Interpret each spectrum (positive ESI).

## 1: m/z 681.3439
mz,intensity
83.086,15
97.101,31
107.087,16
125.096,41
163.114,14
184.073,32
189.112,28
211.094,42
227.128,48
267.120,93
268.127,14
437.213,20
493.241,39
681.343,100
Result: Small ions: 107.087 C8H11+, 97.101 C7H13+, 83.086 C6H11+. No formula scored well. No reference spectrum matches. RT 288 s.

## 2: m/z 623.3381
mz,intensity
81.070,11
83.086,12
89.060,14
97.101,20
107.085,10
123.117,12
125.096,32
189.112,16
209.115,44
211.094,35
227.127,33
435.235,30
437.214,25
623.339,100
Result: Likely formula C31H52O11 ([M+Na]+, ion C31H52NaO11+). RT 301 s.
Assigned peaks: m/z 623.339 C31H52NaO11+ (precursor); m/z 437.214 C21H34NaO8+; m/z 227.127 C12H19O4+; m/z 211.094 C9H16NaO4+; m/z 209.115 C10H18NaO3+; m/z 189.112 C9H17O4+; m/z 123.117 C9H15+; m/z 107.085 C8H11+; m/z 97.101 C7H13+; m/z 89.060 C4H9O2+; m/z 83.086 C6H11+; m/z 81.070 C6H9+

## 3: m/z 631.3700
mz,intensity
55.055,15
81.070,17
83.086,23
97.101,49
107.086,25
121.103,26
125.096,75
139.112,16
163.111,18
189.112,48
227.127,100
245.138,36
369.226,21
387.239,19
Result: Small ions: 107.086 C8H11+, 97.101 C7H13+, 83.086 C6H11+, 81.070 C6H9+, 55.055 C4H7+. No formula scored well. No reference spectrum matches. RT 284 s.

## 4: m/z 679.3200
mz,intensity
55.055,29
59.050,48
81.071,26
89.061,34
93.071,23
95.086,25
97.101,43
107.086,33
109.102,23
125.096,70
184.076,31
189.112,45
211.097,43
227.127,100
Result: Small ions: 107.086 C8H11+, 97.101 C7H13+, 95.086 C7H11+, 93.071 C7H9+, 89.061 C4H9O2+, 81.071 C6H9+, 59.050 C3H7O+, 55.055 C4H7+. Possible markers: 89.061 (polyethylene glycol unit). No formula scored well. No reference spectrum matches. RT 293 s.

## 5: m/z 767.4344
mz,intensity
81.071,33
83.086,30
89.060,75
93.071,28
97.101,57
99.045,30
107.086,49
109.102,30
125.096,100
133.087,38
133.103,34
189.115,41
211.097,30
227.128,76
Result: Small ions: 109.102 C8H13+, 107.086 C8H11+, 97.101 C7H13+, 93.071 C7H9+, 89.060 C4H9O2+, 83.086 C6H11+, 81.071 C6H9+. Possible markers: 89.060 (polyethylene glycol unit). No formula scored well. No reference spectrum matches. RT 302 s.

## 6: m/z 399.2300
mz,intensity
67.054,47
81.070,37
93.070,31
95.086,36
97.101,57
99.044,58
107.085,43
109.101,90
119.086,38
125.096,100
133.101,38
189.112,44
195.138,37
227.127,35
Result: Small ions: 133.101 C10H13+, 119.086 C9H11+, 109.101 C8H13+, 107.085 C8H11+, 97.101 C7H13+, 95.086 C7H11+, 93.070 C7H9+, 81.070 C6H9+, 67.054 C5H7+. Ranked ion formulas (unconfirmed): C21H36O5P+ (96% of fragment height); C20H35N2O4S+ (96% of fragment height). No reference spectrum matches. RT 287 s.

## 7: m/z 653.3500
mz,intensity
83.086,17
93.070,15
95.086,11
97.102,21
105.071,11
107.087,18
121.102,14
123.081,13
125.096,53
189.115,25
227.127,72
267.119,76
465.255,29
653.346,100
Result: Tentative composition C32H54NaO12+. RT 284 s.
Assigned peaks: m/z 653.346 C32H54NaO12+ (precursor); m/z 267.119 C12H20NaO5+; m/z 227.127 C12H19O4+; m/z 107.087 C8H11+; m/z 105.071 C8H9+; m/z 97.102 C7H13+; m/z 95.086 C7H11+; m/z 93.070 C7H9+; m/z 83.086 C6H11+

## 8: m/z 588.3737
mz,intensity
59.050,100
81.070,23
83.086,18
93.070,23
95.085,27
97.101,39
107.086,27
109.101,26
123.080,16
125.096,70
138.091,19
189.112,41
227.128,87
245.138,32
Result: Likely formula C30H50O10 ([M+NH4]+, ion C30H54NO10+). This scan alone may not settle the call. RT 301 s.
Assigned peaks: m/z 245.138 C12H21O5+; m/z 227.128 C12H19O4+; m/z 189.112 C9H17O4+; m/z 109.101 C8H13+; m/z 107.086 C8H11+; m/z 97.101 C7H13+; m/z 95.085 C7H11+; m/z 93.070 C7H9+; m/z 83.086 C6H11+; m/z 81.070 C6H9+; m/z 59.050 C3H7O+

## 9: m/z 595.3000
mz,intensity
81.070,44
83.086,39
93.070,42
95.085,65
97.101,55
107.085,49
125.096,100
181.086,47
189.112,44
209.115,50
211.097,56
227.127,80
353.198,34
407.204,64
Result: Small ions: 107.085 C8H11+, 97.101 C7H13+, 95.085 C7H11+, 93.070 C7H9+, 83.086 C6H11+, 81.070 C6H9+. No formula scored well. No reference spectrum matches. RT 290 s.

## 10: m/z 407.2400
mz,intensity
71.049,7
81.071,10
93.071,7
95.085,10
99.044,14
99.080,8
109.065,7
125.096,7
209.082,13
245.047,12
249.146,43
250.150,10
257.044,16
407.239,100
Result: Likely formula C21H36O6 ([M+Na]+, ion C21H36NaO6+). This scan alone may not settle the call. RT 293 s.
Assigned peaks: m/z 407.239 C21H36NaO6+ (precursor); m/z 249.146 C13H22NaO3+; m/z 209.082 C11H13O4+; m/z 109.065 C7H9O+; m/z 99.080 C6H11O+; m/z 99.044 C5H7O2+; m/z 95.085 C7H11+; m/z 93.071 C7H9+; m/z 81.071 C6H9+; m/z 71.049 C4H7O+

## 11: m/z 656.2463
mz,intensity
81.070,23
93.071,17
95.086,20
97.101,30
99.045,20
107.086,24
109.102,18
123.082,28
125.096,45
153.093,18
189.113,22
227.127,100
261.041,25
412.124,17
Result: Small ions: 109.102 C8H13+, 107.086 C8H11+, 99.045 C5H7O2+, 97.101 C7H13+, 95.086 C7H11+, 93.071 C7H9+, 81.070 C6H9+. No formula scored well. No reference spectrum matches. RT 290 s.

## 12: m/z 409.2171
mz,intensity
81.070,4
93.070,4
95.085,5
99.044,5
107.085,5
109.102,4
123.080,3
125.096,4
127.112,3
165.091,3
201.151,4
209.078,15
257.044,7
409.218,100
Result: Likely formula C20H34O7 ([M+Na]+, ion C20H34NaO7+). This ion alone may not settle the call. RT 291 s.
Assigned peaks: m/z 409.218 C20H34NaO7+ (precursor); m/z 209.078 C9H14NaO4+; m/z 165.091 C10H13O2+; m/z 127.112 C8H15O+; m/z 107.085 C8H11+; m/z 99.044 C5H7O2+; m/z 95.085 C7H11+; m/z 93.070 C7H9+; m/z 81.070 C6H9+

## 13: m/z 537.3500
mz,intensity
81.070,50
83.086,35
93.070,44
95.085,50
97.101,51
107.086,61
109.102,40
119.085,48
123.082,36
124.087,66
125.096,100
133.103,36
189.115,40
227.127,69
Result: Small ions: 119.085 C9H11+, 107.086 C8H11+, 97.101 C7H13+, 95.085 C7H11+, 93.070 C7H9+, 83.086 C6H11+, 81.070 C6H9+. No formula scored well. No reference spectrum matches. RT 287 s.

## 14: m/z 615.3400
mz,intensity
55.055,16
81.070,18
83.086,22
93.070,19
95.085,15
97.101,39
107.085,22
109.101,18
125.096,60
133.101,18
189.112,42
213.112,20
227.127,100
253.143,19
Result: Small ions: 133.101 C10H13+, 109.101 C8H13+, 107.085 C8H11+, 97.101 C7H13+, 95.085 C7H11+, 93.070 C7H9+, 83.086 C6H11+, 81.070 C6H9+, 55.055 C4H7+. Ranked ion formulas (unconfirmed): C31H51O12+ (96% of fragment height). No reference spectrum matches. RT 293 s.

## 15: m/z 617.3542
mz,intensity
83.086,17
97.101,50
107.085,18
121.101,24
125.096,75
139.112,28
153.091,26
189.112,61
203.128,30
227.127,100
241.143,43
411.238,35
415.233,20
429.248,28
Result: Tentative composition C31H53O12+. RT 294 s.
Assigned peaks: m/z 429.248 C22H37O8+; m/z 415.233 C21H35O8+; m/z 411.238 C22H35O7+; m/z 241.143 C13H21O4+; m/z 227.127 C12H19O4+; m/z 203.128 C10H19O4+; m/z 189.112 C9H17O4+; m/z 153.091 C9H13O2+; m/z 139.112 C9H15O+; m/z 107.085 C8H11+; m/z 97.101 C7H13+; m/z 83.086 C6H11+

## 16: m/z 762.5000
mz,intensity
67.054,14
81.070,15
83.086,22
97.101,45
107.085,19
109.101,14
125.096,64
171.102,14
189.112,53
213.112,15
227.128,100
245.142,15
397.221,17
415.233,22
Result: Likely formula C39H68O13 ([M+NH4]+, ion C39H72NO13+). RT 301 s.
Assigned peaks: m/z 415.233 C21H35O8+; m/z 397.221 C21H33O7+; m/z 245.142 C15H19NO2+•; m/z 227.128 C12H19O4+; m/z 213.112 C11H17O4+; m/z 189.112 C9H17O4+; m/z 171.102 C9H15O3+; m/z 109.101 C8H13+; m/z 107.085 C8H11+; m/z 97.101 C7H13+; m/z 83.086 C6H11+; m/z 81.070 C6H9+; m/z 67.054 C5H7+

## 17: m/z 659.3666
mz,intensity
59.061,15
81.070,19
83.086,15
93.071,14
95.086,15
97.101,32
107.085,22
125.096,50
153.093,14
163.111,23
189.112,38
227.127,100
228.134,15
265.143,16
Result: Small ions: 107.085 C8H11+, 97.101 C7H13+, 95.086 C7H11+, 93.071 C7H9+, 83.086 C6H11+, 81.070 C6H9+, 59.061 C2H7N2+. No formula scored well. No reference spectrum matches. RT 283 s.

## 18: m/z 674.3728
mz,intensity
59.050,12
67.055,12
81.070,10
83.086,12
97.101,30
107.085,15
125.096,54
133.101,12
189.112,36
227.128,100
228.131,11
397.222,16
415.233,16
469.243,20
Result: Small ions: 133.101 C10H13+, 107.085 C8H11+, 97.101 C7H13+, 83.086 C6H11+, 81.070 C6H9+, 67.055 C5H7+, 59.050 C3H7O+. Ranked ion formulas (unconfirmed): C33H56NO13+ (96% of fragment height). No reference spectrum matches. RT 294 s.

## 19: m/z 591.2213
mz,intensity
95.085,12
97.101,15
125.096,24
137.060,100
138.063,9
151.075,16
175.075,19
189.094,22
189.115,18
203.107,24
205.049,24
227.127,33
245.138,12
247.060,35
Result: Small ions: 97.101 C7H13+, 95.085 C7H11+. No formula scored well. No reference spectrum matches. RT 289 s.

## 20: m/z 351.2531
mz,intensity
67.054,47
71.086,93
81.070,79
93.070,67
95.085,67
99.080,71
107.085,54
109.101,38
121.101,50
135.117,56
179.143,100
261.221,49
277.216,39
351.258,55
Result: Ranked ion formulas (unconfirmed): C21H35O4+ (100% of fragment height). The first would be C21H34O4 as [M+H]+. Assuming C21H35O4+: assigned ions: 277.216 C18H29O2+, 261.221 C18H29O+, 179.143 C12H19O+, 135.117 C10H15+, 109.101 C8H13+, 107.085 C8H11+, 99.080 C6H11O+, 95.085 C7H11+, 93.070 C7H9+, 81.070 C6H9+, 71.086 C5H11+, 67.054 C5H7+. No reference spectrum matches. RT 302 s.

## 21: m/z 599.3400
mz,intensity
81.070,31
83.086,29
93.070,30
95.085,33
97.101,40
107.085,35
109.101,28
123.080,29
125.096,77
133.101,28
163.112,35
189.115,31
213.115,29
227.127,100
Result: Small ions: 133.101 C10H13+, 109.101 C8H13+, 107.085 C8H11+, 97.101 C7H13+, 95.085 C7H11+, 93.070 C7H9+, 83.086 C6H11+, 81.070 C6H9+. No formula scored well. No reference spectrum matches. RT 292 s.

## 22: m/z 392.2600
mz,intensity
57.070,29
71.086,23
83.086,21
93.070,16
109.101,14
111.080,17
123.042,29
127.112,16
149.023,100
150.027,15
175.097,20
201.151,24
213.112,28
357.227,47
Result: Small ions: 109.101 C8H13+, 93.070 C7H9+, 83.086 C6H11+, 71.086 C5H11+, 57.070 C4H9+. No formula scored well. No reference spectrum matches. RT 292 s.

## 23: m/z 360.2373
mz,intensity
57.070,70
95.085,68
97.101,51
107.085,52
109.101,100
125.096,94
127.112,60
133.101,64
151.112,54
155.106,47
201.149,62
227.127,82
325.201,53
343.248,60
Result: Composition C18H34NO6+; not identified further. This scan alone may not settle the call. RT 294 s.
Assigned peaks: m/z 325.201 C18H29O5+; m/z 227.127 C12H19O4+; m/z 201.149 C11H21O3+; m/z 155.106 C9H15O2+; m/z 151.112 C10H15O+; m/z 133.101 C10H13+; m/z 127.112 C8H15O+; m/z 109.101 C8H13+; m/z 107.085 C8H11+; m/z 97.101 C7H13+; m/z 95.085 C7H11+; m/z 57.070 C4H9+

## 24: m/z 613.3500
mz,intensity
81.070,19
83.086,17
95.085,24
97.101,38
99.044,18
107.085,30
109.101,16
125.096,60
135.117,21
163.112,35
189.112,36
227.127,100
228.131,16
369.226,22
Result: Small ions: 135.117 C10H15+, 109.101 C8H13+, 107.085 C8H11+, 97.101 C7H13+, 95.085 C7H11+, 83.086 C6H11+, 81.070 C6H9+. No formula scored well. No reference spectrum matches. RT 298 s.

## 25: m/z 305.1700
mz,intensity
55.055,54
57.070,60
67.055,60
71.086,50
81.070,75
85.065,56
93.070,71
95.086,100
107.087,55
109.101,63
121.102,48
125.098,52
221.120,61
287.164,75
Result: Small ions: 109.101 C8H13+, 107.087 C8H11+, 95.086 C7H11+, 93.070 C7H9+, 85.065 C5H9O+, 81.070 C6H9+, 71.086 C5H11+, 67.055 C5H7+, 57.070 C4H9+, 55.055 C4H7+. No formula scored well. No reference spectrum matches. RT 287 s.

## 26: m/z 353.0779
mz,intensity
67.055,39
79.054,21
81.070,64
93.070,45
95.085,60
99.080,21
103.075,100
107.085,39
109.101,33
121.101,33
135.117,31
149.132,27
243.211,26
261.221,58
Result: [M+K]+ of C18H18O5; best candidate, uncertain: Diethylene glycol dibenzoate, O=C(OCCOCCOC(=O)c1ccccc1)c1ccccc1. This ion alone may not settle the call. RT 297 s.
Assigned peaks: m/z 135.117 C10H15+; m/z 109.101 C8H13+; m/z 107.085 C8H11+; m/z 103.075 C5H11O2+; m/z 99.080 C6H11O+; m/z 95.085 C7H11+; m/z 93.070 C7H9+; m/z 81.070 C6H9+; m/z 79.054 C6H7+; m/z 67.055 C5H7+

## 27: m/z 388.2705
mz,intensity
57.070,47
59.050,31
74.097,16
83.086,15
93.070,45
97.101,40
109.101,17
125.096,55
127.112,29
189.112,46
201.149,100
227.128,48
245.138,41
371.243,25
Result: Tentative composition C20H38NO6+. RT 296 s.
Assigned peaks: m/z 371.243 C20H35O6+; m/z 245.138 C12H21O5+; m/z 227.128 C12H19O4+; m/z 201.149 C11H21O3+; m/z 189.112 C9H17O4+; m/z 127.112 C8H15O+; m/z 109.101 C8H13+; m/z 97.101 C7H13+; m/z 93.070 C7H9+; m/z 83.086 C6H11+; m/z 59.050 C3H7O+; m/z 57.070 C4H9+

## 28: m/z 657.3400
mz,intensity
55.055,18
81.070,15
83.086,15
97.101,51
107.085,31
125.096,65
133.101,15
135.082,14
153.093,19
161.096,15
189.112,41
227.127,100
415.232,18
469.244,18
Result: Small ions: 133.101 C10H13+, 107.085 C8H11+, 97.101 C7H13+, 83.086 C6H11+, 81.070 C6H9+, 55.055 C4H7+. No formula scored well. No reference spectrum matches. RT 294 s.

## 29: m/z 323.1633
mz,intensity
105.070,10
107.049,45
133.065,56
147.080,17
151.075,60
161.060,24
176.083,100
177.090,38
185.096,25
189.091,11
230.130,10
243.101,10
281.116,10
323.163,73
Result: Ranked ion formulas (unconfirmed): C21H23O3+ (100% of fragment height). Assuming C21H23O3+: peaks explained: 281.116 C18H17O3+, 243.101 C15H15O3+, 189.091 C12H13O2+, 185.096 C13H13O+, 177.090 C11H13O2+, 161.060 C10H9O2+, 151.075 C9H11O2+, 147.080 C10H11O+, 133.065 C9H9O+, 107.049 C7H7O+, 105.070 C8H9+. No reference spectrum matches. RT 292 s.

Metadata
Sample origin: Homo sapiens
Acquired on: Q Exactive
Preparation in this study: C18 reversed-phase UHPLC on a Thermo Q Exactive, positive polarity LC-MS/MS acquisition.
Study design: Untargeted metabolomics of human plasma and stool samples to study the effect of sleep and circadian disruption. Runs include plasma and stool samples plus solvent blanks, methanol QC and standard mix runs.
Sample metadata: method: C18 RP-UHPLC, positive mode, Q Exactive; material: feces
Study: ONR HumanStudy
